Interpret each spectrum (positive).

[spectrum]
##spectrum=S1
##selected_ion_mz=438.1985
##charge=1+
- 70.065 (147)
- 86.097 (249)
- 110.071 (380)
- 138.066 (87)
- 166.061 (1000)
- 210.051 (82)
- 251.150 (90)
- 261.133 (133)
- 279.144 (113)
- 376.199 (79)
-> C19H28N5O7+; most likely C19H27N5O7 as [M+H]+. No structure assigned. RT 135 s.
Peaks:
70.065 = C4H8N+
86.097 = C5H12N+
110.071 = C5H8N3+
138.066 = C6H8N3O+
166.061 = C7H8N3O2+
210.051 = C8H8N3O4+
251.150 = C12H19N4O2+
261.133 = C12H21O6+
376.199 = C18H26N5O4+ loss of CH2O3

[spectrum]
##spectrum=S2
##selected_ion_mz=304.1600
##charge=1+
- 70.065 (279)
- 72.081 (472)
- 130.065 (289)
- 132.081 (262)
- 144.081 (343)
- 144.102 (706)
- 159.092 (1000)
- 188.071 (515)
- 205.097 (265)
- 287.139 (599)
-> Fragments with one fitting formula: 159.092 C10H11N2+, 72.081 C4H10N+, 70.065 C4H8N+. Often a marker: 159.092 (tryptophan immonium), 70.065 (proline immonium); isomers are possible. RT 135 s.

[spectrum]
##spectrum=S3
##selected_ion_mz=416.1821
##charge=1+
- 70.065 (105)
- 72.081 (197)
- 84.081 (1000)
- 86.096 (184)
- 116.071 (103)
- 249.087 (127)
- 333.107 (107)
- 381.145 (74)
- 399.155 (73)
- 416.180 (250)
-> Tentative composition C21H26N3O6+. RT 135 s.
Possible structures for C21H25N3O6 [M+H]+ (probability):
COC(=O)C1=C(C)NC(C)=C(C(=O)OC2CCCNC2)C1c1cccc([N+](=O)[O-])c1, p=20%
not listed, p=80%
Peaks:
70.065 = C4H8N+
72.081 = C4H10N+
84.081 = C5H10N+
86.096 = C5H12N+
116.071 = C5H10NO2+
249.087 = C12H13N2O4+
381.145 = C21H21N2O5+ loss of H2O + NH3
399.155 = C21H23N2O6+ loss of NH3
416.180 = precursor

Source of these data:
Species: Homo sapiens
Instrument: Q Exactive
Preparation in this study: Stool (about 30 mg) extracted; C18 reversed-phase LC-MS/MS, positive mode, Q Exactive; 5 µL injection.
Material: feces
Method: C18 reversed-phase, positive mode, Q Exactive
Clinical group: inflammatory bowel disease
Project: SEED - Hyperbaric
Keywords: stool
MassIVE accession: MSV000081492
